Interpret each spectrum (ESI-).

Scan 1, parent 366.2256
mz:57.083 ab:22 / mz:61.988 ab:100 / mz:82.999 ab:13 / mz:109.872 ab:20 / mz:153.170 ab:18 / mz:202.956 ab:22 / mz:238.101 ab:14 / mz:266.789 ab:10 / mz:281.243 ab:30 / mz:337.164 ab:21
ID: Candidate ion formulas, none certain: C20H32NO5- (score 0.13, explains 26%). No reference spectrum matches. Retention 197 s. Collision energy 20.

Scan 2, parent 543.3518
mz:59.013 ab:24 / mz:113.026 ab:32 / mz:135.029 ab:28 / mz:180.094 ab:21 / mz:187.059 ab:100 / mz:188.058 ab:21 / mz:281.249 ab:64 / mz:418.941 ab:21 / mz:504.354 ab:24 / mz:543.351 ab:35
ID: Fragments with one fitting formula: 113.026 C5H5O3-, 59.013 C2H3O2-. Possible markers: 113.026 (hexuronic acid or hexose fragment). Formula: undetermined. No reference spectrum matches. Retention 154 s. Collision energy 20.

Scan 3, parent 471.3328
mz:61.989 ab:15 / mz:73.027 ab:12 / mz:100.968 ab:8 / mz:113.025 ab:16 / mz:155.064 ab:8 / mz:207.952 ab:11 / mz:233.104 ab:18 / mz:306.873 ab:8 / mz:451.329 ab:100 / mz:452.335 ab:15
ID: Losses from the precursor: HF to 451.329. Formula: undetermined. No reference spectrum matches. Retention 164 s. Collision energy 20.

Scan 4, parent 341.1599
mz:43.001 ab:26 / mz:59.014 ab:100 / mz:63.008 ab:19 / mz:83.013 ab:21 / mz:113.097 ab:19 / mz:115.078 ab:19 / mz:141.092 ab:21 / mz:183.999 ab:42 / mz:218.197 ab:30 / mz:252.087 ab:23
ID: Fragments with one fitting formula: 115.078 C6H11O2-, 59.014 C2H3O2-. Formula: undetermined. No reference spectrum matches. Retention 55 s. Collision energy 20.

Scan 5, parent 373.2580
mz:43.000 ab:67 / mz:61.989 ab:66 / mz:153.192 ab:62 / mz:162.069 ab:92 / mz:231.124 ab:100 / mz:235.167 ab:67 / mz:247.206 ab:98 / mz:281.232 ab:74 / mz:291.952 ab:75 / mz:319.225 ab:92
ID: Best ion formula, uncertain: C20H37O6-. Another ion of the same compound would help confirm this. Much of the strong signal is not assigned to this ion. Retention 60 s. Collision energy 20.

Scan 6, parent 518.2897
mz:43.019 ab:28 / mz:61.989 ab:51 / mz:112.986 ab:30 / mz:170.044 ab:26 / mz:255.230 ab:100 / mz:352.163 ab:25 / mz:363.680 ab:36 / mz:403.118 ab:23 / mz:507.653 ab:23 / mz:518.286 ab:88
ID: Fragments with one fitting formula: 43.019 C2H3O-. Formula: undetermined. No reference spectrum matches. Retention 157 s. Collision energy 20.

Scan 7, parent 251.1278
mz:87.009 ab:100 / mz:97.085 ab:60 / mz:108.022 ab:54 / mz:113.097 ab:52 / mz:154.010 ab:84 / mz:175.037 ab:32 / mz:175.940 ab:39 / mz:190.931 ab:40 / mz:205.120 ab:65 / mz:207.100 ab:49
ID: Losses from the precursor: CH2O2 to 205.120. Fragments with one fitting formula: 87.009 C3H3O3-. Formula: undetermined. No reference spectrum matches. Retention 53 s. Collision energy 20.

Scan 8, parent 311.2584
mz:57.033 ab:27 id:C3H5O- / mz:59.014 ab:83 id:C2H3O2- / mz:134.042 ab:27 / mz:207.160 ab:25 / mz:237.185 ab:100 id:C15H25O2- loss of C4H10O / mz:240.262 ab:28 / mz:265.253 ab:100 id:C18H33O- loss of CH2O2 / mz:281.246 ab:79 id:C18H33O2- loss of CH2O / mz:293.206 ab:50 / mz:311.255 ab:79 id:precursor
ID: Best ion formula, uncertain: C19H35O3-. The spectrum may be mixed. Retention 142 s. Collision energy 20.

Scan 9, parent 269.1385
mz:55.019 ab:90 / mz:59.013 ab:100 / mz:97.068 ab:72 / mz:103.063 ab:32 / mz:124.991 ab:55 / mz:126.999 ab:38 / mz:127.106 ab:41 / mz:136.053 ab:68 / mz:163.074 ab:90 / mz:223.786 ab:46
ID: Best ion formula, uncertain: C14H21O5-. Another ion of the same compound would help confirm this. The spectrum may be mixed. Retention 55 s. Collision energy 20.

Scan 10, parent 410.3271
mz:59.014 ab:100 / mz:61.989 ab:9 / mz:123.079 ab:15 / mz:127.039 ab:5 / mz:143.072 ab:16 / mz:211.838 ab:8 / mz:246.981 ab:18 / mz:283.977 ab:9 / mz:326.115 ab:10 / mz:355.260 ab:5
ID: Fragments with one fitting formula: 59.014 C2H3O2-. Candidate ion formulas, none certain: C24H44NO4- (score 0.40, explains 41%). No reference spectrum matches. Retention 162 s. Collision energy 20.

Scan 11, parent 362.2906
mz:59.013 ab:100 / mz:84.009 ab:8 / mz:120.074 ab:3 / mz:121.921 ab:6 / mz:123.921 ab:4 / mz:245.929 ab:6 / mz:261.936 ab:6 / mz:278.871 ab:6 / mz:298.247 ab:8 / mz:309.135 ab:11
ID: Fragments with one fitting formula: 84.009 C3H2NO2-, 59.013 C2H3O2-. Candidate ion formulas, none certain: C19H40NO5- (score 0.42, explains 43%). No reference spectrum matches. Retention 99 s. Collision energy 20.

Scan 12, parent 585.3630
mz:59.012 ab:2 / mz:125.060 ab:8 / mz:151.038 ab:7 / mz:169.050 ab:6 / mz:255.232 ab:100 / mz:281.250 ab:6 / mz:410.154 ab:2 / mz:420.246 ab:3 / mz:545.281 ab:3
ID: Formula: undetermined. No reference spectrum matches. The spectrum may be mixed. Retention 203 s. Collision energy 20.

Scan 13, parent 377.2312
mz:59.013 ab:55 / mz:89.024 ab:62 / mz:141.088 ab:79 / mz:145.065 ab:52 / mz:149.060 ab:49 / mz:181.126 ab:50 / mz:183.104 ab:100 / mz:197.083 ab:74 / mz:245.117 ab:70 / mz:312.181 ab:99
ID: Fragments with one fitting formula: 59.013 C2H3O2-. Formula: undetermined. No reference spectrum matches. Retention 54 s. Collision energy 20.

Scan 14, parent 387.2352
mz:59.014 ab:100 id:C2H3O2- / mz:61.986 ab:14 / mz:139.114 ab:22 id:C9H15O- / mz:163.077 ab:13 id:C10H11O2- / mz:221.191 ab:28 id:C15H25O- / mz:279.173 ab:22 / mz:282.253 ab:12 / mz:297.236 ab:12 / mz:313.237 ab:35 id:C18H33O4- loss of C2H2O3 / mz:367.267 ab:18
ID: Best ion formula, uncertain: C20H35O7-. Another ion of the same compound would help confirm this. The spectrum may be mixed. Retention 59 s. Collision energy 20.

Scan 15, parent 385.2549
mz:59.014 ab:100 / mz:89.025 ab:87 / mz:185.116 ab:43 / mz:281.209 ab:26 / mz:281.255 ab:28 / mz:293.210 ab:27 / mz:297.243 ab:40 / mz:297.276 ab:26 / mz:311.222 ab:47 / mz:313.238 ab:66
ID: Fragments with one fitting formula: 59.014 C2H3O2-. Formula: undetermined. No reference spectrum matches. Retention 60 s. Collision energy 20.

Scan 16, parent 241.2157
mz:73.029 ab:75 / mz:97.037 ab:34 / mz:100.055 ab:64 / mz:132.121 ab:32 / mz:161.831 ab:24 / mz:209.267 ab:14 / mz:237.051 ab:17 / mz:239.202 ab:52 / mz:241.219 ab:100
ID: Best ion formula, uncertain: C15H29O2-. Retention 82 s. Collision energy 20.

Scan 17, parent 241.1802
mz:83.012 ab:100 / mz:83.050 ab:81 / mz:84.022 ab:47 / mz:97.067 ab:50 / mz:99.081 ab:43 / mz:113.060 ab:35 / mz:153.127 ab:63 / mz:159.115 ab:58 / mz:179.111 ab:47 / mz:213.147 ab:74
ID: Losses from the precursor: C2H4 to 213.147. Candidate ion formulas, none certain: C14H25O3- (score 0.82, explains 69%). If right, neutral C14H26O3, [M-H]-. If C14H25O3-: peaks explained: 213.147 C12H21O3-, 153.127 C10H17O-, 113.060 C6H9O2-, 99.081 C6H11O-, 97.067 C6H9O-, 83.050 C5H7O-, 83.012 C4H3O2-. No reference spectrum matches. Retention 60 s. Collision energy 20.

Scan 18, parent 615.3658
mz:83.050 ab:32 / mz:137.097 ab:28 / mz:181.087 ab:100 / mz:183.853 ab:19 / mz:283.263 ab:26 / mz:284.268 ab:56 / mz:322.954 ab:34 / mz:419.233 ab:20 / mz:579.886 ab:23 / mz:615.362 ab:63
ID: Formula: undetermined. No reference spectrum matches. Retention 212 s. Collision energy 20.

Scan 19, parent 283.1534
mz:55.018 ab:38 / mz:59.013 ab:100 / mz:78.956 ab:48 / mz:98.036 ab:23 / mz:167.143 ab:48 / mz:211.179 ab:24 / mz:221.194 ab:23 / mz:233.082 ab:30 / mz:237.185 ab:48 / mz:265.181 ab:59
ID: Fragments with one fitting formula: 59.013 C2H3O2-, 55.018 C3H3O-. Formula: undetermined. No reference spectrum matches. The spectrum may be mixed. Retention 56 s. Collision energy 20.

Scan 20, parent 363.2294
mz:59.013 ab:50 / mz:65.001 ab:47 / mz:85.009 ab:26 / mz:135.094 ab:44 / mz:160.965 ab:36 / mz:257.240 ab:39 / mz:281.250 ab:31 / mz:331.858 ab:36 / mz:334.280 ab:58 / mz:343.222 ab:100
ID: Losses from the precursor: HF to 343.222. Fragments with one fitting formula: 59.013 C2H3O2-. Formula: undetermined. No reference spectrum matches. Retention 185 s. Collision energy 20.

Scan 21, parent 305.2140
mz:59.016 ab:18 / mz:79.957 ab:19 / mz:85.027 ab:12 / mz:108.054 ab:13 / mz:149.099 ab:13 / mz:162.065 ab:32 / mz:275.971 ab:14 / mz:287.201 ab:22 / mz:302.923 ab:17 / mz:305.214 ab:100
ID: Best ion formula, uncertain: C19H29O3-. Another ion of the same compound would help confirm this. Retention 62 s. Collision energy 20.

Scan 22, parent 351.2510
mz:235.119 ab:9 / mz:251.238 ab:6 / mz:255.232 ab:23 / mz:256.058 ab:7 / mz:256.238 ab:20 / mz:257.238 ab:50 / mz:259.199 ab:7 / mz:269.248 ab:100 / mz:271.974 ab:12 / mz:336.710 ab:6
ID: Formula: undetermined. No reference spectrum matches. Retention 213 s. Collision energy 20.

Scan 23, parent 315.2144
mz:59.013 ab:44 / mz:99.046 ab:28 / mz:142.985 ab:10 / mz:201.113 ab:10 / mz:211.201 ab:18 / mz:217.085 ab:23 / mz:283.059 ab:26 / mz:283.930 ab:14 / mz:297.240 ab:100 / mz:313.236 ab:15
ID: Best ion formula, uncertain: C17H31O5-. Another ion of the same compound would help confirm this. The spectrum may be mixed. Retention 63 s. Collision energy 20.

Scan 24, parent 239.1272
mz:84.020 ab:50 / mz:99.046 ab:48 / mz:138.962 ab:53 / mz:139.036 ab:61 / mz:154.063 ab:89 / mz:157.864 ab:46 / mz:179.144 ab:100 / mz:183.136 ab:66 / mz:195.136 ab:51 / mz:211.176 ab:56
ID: Losses from the precursor: CO2 to 195.136. Formula: undetermined. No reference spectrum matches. The spectrum may be mixed. Retention 55 s. Collision energy 20.

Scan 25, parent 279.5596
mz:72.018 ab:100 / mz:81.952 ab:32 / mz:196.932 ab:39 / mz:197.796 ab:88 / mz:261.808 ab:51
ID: Reads as inorganic or metal-containing ion. Retention 198 s. Collision energy 20.

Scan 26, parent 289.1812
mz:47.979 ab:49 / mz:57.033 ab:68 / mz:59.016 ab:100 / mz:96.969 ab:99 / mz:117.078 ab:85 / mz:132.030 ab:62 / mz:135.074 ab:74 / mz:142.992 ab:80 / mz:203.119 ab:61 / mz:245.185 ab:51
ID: Composition C18H25O3-; not identified further. Another ion of the same compound would help confirm this. Much of the strong signal is not assigned to this ion. Retention 57 s. Collision energy 20.

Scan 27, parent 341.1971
mz:41.002 ab:34 id:C2HO- / mz:56.997 ab:30 id:C2HO2- / mz:59.014 ab:100 id:C2H3O2- / mz:63.007 ab:61 id:CH3O3- / mz:71.012 ab:32 id:C3H3O2- / mz:109.025 ab:38 / mz:149.061 ab:33 id:C9H9O2- / mz:279.231 ab:33 / mz:313.238 ab:80 / mz:341.197 ab:55 id:precursor
ID: Best ion formula, uncertain: C18H29O6-. The spectrum may be mixed. Retention 56 s. Collision energy 20.

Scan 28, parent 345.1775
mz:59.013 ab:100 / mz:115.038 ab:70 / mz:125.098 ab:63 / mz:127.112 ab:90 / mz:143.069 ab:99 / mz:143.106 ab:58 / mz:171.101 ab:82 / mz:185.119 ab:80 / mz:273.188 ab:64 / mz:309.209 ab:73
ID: Fragments with one fitting formula: 59.013 C2H3O2-. Formula: undetermined. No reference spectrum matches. Retention 59 s. Collision energy 20.

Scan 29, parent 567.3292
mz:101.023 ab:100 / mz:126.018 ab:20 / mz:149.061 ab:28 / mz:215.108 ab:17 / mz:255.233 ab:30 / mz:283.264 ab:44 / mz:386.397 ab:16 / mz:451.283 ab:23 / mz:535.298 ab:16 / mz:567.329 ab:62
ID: Losses from the precursor: CH4O to 535.298. Candidate ion formulas, none certain: C29H47N2O9- (score 0.09, explains 72%). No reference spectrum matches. Retention 186 s. Collision energy 20.

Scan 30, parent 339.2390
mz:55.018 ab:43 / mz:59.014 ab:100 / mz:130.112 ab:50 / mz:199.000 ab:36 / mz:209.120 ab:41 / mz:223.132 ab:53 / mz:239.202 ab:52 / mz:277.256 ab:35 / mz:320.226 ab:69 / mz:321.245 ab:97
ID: Fragments with one fitting formula: 59.014 C2H3O2-, 55.018 C3H3O-. Formula: undetermined. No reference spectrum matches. Retention 58 s. Collision energy 20.

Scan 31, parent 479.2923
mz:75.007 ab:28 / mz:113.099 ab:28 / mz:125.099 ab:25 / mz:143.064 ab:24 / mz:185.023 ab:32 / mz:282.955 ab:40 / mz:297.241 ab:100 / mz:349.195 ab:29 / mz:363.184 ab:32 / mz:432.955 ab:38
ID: Fragments with one fitting formula: 113.099 C7H13O-, 75.007 C2H3O3-. Formula: undetermined. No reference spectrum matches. Retention 61 s. Collision energy 20.

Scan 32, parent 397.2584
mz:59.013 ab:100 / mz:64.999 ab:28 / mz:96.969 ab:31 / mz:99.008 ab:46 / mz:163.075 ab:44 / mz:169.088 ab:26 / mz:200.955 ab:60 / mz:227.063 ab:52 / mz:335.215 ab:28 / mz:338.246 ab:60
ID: Fragments with one fitting formula: 59.013 C2H3O2-. Formula: undetermined. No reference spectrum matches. Retention 61 s. Collision energy 20.

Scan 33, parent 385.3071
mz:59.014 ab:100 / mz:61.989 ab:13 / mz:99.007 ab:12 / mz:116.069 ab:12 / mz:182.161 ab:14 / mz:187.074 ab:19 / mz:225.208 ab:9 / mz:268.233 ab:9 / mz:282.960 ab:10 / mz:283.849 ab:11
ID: Fragments with one fitting formula: 59.014 C2H3O2-. Candidate ion formulas, none certain: C21H41N2O4- (score 0.20, explains 51%). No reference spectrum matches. Retention 207 s. Collision energy 20.

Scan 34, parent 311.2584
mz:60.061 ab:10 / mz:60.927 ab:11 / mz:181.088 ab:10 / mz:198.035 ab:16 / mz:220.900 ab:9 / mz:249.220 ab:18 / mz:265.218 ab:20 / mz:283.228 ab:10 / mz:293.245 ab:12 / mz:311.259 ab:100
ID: Best ion formula, uncertain: C19H35O3-. The spectrum may be mixed. Retention 88 s. Collision energy 20.

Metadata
Organism listed for the study: Mesocricetus auratus
MS platform: Agilent 6545 QTOF
Sample metadata: chromatography: Reversed phase; Agilent InfinityLab Poroshell 120 EC-C18 (100 x 3mm,2.7um); material: Brain
Study: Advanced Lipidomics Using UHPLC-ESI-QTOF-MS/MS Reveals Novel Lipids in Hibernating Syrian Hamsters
